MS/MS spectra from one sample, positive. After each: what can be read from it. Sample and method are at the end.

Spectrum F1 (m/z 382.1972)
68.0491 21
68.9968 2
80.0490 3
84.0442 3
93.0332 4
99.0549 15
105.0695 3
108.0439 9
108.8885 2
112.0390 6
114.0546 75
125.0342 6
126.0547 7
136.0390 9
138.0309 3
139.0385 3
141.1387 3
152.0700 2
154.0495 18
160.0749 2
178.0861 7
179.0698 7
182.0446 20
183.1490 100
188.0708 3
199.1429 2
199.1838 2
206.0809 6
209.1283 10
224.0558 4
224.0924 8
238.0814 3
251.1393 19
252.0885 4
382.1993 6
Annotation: Ranked ion formulas (unconfirmed): C18H28N3O6+, score 0.64. Top candidate: [M+H]+ of C18H27N3O6. Under C18H28N3O6+: main product ions: 251.1393 C13H19N2O3+, 224.0924 C11H14NO4+, 209.1283 C11H17N2O2+, 206.0809 C11H12NO3+, 183.1490 C10H19N2O+, 182.0446 C8H8NO4+, 179.0698 C10H11O3+, 178.0861 C10H12NO2+, 154.0495 C7H8NO3+, 136.0390 C7H6NO2+, 126.0547 C6H8NO2+, 125.0342 C5H5N2O2+, 114.0546 C5H8NO2+, 112.0390 C5H6NO2+, 108.0439 C6H6NO+, 99.0549 C4H7N2O+, 68.0491 C4H6N+. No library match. tR 369 s.

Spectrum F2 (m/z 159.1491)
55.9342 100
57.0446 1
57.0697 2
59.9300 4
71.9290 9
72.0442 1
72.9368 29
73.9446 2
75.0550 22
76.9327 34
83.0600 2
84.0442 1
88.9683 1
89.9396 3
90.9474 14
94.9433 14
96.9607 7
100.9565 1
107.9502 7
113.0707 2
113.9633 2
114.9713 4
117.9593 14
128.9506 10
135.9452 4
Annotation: C8H19N2O+; most likely C8H18N2O as [M+H]+. No structure assigned. Some main peaks are unassigned, so the spectrum may be mixed. tR 413 s.

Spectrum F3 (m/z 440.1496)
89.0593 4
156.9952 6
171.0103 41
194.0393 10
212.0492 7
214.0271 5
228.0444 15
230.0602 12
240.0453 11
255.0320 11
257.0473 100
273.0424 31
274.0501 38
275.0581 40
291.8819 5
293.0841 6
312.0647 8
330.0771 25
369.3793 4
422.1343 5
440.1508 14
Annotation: Ranked ion formulas (unconfirmed): C19H26N3O7S+, score 0.10. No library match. tR 466 s.

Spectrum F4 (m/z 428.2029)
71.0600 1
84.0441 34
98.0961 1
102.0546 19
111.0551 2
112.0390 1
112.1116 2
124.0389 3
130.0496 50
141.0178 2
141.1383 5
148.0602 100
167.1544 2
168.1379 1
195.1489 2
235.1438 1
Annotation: Ranked ion formulas (unconfirmed): C19H30N3O8+, score 0.72. Top candidate: [M+H]+ of C19H29N3O8. Under C19H30N3O8+: fragments: 148.0602 C5H10NO4+, 141.1383 C8H17N2+, 130.0496 C5H8NO3+, 102.0546 C4H8NO2+, 84.0441 C4H6NO+. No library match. tR 355 s.

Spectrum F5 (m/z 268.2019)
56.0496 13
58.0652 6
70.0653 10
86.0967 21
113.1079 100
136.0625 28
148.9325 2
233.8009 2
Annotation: Ion formula probably C14H26N3O2+. Estimated probability 0.54. tR 353 s.
Assigned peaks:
m/z 136.0625 C7H8N2O+•
m/z 113.1079 C6H13N2+
m/z 86.0967 C5H12N+
m/z 70.0653 C4H8N+
m/z 58.0652 C3H8N+
m/z 56.0496 C3H6N+

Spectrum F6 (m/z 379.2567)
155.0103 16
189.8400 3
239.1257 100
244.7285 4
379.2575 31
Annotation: Ion formula probably C19H36N2NaO4+. This ion alone may not settle the call. Estimated probability 0.70. tR 478 s.
Assigned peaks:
m/z 379.2575 precursor
m/z 239.1257 C11H20NaO4+

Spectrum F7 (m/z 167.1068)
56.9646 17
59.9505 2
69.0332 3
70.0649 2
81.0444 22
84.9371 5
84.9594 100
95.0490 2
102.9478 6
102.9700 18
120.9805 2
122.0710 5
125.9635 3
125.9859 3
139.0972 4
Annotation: Ion formula probably C10H15O2+. Some main peaks are unassigned, so the spectrum may be mixed. tR 467 s.

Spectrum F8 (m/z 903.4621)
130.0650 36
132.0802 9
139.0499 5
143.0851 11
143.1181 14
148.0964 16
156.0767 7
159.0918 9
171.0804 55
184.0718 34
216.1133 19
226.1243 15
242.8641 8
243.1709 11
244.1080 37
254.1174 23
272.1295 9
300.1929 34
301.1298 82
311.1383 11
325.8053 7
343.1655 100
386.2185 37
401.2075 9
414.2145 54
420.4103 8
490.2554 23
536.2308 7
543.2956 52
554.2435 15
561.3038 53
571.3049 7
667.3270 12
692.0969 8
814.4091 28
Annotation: Low-mass fragments fit 159.0918 C10H11N2+, 156.0767 C6H10N3O2+, 148.0964 C6H14NO3+, 143.1181 C7H15N2O+, 143.0851 C11H11+, 139.0499 C6H7N2O2+, 132.0802 C9H10N+, 130.0650 C9H8N+. No formula scored well. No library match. tR 468 s.

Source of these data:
Source: Amycolatopsis japonicum
MS platform: Orbitrap ID-X
Study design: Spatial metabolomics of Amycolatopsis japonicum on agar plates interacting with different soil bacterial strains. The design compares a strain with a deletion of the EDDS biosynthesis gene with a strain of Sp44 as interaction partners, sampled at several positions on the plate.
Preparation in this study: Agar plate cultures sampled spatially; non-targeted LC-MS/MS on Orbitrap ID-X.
Setting: agar plate
Genotype: EDDS gene deletion mutant
Dataset: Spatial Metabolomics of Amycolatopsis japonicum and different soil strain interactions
